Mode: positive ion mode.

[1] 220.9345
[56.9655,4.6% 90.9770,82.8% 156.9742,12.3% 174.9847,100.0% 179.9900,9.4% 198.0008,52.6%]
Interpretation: Likely inorganic or metal-containing ion. Confidence 0.80. Retention time: 5.0 min.

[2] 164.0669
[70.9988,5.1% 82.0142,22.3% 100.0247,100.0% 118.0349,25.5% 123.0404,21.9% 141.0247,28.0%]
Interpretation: Likely magnesium adduct ion: MgC6H10N3O+. Confidence 0.56. Retention time: 5.0 min.

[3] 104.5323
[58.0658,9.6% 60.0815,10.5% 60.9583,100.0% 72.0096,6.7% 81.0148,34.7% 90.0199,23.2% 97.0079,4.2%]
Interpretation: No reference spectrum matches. No confident formula. Retention time: 5.2 min.

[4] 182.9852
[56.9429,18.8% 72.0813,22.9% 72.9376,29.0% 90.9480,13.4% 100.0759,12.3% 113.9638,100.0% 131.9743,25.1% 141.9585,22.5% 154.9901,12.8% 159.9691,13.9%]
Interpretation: Likely iron adduct ion: FeC5H7N2O2+. Confidence 0.82. Retention time: 5.2 min.

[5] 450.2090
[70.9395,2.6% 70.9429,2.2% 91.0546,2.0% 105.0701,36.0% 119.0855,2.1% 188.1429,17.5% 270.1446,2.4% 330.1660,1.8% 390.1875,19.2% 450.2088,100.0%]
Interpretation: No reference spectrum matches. Candidate ion formulas, none certain: C18H32N3O10+ (78% of fragment height). Precursor loses C2H4O2 to 390.1875. By mass alone: 119.0855 C9H11+, 105.0701 C8H9+, 91.0546 C7H7+. Retention time: 5.3 min.

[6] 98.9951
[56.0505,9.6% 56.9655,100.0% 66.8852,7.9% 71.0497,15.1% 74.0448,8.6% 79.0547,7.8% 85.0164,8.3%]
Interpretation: Likely inorganic or metal-containing ion. A better scan would help confirm this. Confidence 0.78. Retention time: 4.9 min.

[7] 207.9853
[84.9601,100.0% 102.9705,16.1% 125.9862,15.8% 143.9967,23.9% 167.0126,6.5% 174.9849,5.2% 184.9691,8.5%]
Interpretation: Likely inorganic or metal-containing ion. Confidence 0.80. Retention time: 5.1 min.

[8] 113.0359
[60.0449,2.0% 68.0501,3.4% 69.0340,20.3% 70.0293,40.3%(C3H4NO+ loss of HNCO) 95.0241,4.2%(C4H3N2O+ loss of H2O) 96.0083,20.2%(C4H2NO2+ loss of NH3) 113.0347,100.0%(precursor)]
Interpretation: [M+H]+ of C4H4N2O2; best candidate, uncertain: Uracil, O=c1cc[nH]c(=O)[nH]1. Confidence 0.52. Retention time: 4.9 min.
Ranked candidates for C4H4N2O2 [M+H]+: Uracil, O=c1cc[nH]c(=O)[nH]1, p=0.52; none of these, p=0.48

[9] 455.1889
[55.0550,2.6%(C4H7+) 79.0546,2.8%(C6H7+) 91.0546,26.6%(C7H7+) 105.0702,53.0%(C8H9+) 119.0854,2.7%(C9H11+) 131.0857,2.5%(C10H11+) 133.1011,38.8%(C10H13+) 335.1440,4.8% 395.1670,33.5%(C18H28NaO8+ loss of C2H4O2) 455.1883,100.0%(precursor)]
Interpretation: Likely formula C20H32O10 ([M+Na]+, ion C20H32NaO10+). Confidence 0.75. Retention time: 5.0 min.

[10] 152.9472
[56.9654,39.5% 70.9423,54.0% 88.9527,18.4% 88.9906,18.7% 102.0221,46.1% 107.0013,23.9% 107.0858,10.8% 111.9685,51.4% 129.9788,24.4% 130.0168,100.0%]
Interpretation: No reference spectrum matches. No confident formula. Retention time: 4.9 min.

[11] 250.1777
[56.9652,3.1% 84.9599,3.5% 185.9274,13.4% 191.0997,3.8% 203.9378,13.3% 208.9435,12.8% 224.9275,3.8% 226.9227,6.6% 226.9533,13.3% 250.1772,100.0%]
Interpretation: Likely inorganic or metal-containing ion. Confidence 0.80. Retention time: 5.2 min.

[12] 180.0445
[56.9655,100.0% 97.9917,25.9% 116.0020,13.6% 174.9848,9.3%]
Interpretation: Likely calcium adduct ion: CaC6H10N3O+. Confidence 0.59. Retention time: 4.8 min.

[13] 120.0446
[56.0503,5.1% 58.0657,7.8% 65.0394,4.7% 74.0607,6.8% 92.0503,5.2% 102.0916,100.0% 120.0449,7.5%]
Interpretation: Best ion formula, uncertain: C7H6NO+. The call may need more than this one scan. Retention time: 4.8 min.

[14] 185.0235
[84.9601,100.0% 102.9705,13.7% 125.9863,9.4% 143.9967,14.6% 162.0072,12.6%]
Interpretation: Likely calcium adduct ion: CaC5H9N2O3+. Confidence 0.93. Retention time: 5.0 min.

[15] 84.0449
[56.0502,21.3%(C3H6N+ loss of CO) 84.0448,100.0%(precursor)]
Interpretation: Likely formula C4H5NO ([M+H]+, ion C4H6NO+). A better scan would help confirm this. Confidence 0.75. Retention time: 5.3 min.

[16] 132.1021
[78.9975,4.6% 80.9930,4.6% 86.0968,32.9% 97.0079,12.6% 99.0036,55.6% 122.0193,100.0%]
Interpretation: Ion formula C6H14NO2+; adduct and structure open. Some main peaks are unassigned, so the spectrum may be mixed. Retention time: 5.0 min.

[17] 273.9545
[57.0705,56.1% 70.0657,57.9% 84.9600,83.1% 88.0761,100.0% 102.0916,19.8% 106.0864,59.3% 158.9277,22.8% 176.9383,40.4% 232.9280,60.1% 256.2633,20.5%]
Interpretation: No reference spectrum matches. No confident formula. By mass alone: 70.0657 C4H8N+, 57.0705 C4H9+. Commonly read as 70.0657 (proline immonium), though other structures fit. Retention time: 5.2 min.

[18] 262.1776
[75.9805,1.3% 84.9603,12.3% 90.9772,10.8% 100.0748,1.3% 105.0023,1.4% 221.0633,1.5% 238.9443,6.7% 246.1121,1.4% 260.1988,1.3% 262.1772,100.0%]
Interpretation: Likely inorganic or metal-containing ion. Confidence 0.80. Retention time: 5.0 min.

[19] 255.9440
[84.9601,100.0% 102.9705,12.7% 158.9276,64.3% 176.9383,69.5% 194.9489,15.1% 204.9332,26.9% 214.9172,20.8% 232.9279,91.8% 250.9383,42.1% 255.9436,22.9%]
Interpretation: Likely inorganic or metal-containing ion. Confidence 0.80. Retention time: 4.9 min.

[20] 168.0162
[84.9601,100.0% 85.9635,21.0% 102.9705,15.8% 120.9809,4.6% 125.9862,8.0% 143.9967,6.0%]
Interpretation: Likely inorganic or metal-containing ion. Confidence 0.80. Retention time: 5.1 min.

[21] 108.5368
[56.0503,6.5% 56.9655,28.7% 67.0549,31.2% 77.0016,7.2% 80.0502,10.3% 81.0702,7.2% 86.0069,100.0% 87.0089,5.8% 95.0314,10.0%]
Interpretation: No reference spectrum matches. No confident formula. Retention time: 4.8 min.

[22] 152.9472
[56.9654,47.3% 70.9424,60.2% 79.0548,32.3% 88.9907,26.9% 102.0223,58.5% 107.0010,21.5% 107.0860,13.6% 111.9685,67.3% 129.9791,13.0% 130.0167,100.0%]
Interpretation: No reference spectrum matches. No confident formula. Retention time: 5.3 min.

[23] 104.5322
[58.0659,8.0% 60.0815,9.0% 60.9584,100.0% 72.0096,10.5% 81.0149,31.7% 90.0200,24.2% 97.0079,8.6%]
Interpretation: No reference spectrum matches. No confident formula. Retention time: 4.8 min.

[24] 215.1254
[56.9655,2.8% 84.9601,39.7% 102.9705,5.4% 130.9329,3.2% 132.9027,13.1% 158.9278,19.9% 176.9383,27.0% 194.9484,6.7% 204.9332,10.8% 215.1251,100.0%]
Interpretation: Likely inorganic or metal-containing ion. Confidence 0.80. Retention time: 5.3 min.

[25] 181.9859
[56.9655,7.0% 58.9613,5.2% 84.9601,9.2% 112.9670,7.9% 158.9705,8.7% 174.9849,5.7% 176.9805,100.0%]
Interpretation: Likely inorganic or metal-containing ion. Confidence 0.80. Retention time: 5.1 min.

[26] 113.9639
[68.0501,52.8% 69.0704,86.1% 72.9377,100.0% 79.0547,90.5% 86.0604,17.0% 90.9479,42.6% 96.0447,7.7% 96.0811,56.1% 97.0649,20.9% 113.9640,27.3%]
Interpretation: Likely iron adduct ion: FeC2H4NO+. Confidence 0.97. Retention time: 4.9 min.

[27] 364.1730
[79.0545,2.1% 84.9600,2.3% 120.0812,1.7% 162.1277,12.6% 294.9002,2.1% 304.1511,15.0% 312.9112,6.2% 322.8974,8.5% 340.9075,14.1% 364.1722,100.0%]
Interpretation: Best ion formula, uncertain: C17H27NNaO6+. Retention time: 4.9 min.

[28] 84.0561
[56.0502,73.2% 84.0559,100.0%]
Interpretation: Best ion formula, uncertain: C3H6N3+. A better scan would help confirm this. Retention time: 5.0 min.

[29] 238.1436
[109.0650,11.4%(C7H9O+ loss of C6H11NO2) 136.1121,13.7%(C9H14N+ loss of C4H6O3) 137.0961,4.9%(C9H13O+ loss of C4H7NO2) 178.1225,100.0%(C11H16NO+ loss of C2H4O2) 238.1434,74.3%(precursor)]
Interpretation: Likely formula C13H19NO3 ([M+H]+, ion C13H20NO3+). Class: Azoles. Confidence 0.88. Retention time: 4.7 min.

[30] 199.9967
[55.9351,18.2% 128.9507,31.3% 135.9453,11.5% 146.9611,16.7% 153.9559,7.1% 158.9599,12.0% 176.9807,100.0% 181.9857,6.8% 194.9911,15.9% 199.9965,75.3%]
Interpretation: Likely inorganic or metal-containing ion. Confidence 0.80. Retention time: 4.8 min.

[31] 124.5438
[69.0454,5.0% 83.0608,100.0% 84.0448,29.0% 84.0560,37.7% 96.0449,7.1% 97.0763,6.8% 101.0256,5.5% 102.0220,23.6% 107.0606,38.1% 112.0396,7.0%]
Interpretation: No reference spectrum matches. No confident formula. Retention time: 4.7 min.

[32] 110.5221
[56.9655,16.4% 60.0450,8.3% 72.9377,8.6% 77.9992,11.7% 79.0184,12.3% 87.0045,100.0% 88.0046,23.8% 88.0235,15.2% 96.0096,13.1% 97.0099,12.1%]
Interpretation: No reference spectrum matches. No confident formula. Retention time: 4.9 min.

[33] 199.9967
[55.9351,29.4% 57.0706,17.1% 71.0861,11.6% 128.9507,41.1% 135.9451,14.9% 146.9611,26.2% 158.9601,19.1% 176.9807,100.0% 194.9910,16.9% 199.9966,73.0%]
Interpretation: Likely inorganic or metal-containing ion. Confidence 0.80. Retention time: 5.3 min.

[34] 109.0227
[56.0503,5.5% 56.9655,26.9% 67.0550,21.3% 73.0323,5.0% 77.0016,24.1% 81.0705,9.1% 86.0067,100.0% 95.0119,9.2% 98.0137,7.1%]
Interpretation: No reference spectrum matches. No confident formula. Retention time: 5.2 min.

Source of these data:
Instrument: Q Exactive Plus
Preparation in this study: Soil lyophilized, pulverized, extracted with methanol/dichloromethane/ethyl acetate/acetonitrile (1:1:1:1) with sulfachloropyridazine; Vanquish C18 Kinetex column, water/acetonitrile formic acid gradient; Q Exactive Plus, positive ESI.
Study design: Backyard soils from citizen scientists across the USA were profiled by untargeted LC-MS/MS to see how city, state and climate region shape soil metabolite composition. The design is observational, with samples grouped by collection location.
Run details: state: FL; setting: city: Palm Bay; material: backyard soil; method: C18 reverse phase, positive mode, Q Exactive Plus; extract: methanol/dichloromethane/ethyl acetate/acetonitrile 1:1:1:1
Dataset: Universtiy of Oklahoma USA soils 2019
Tags: soil, citizen science
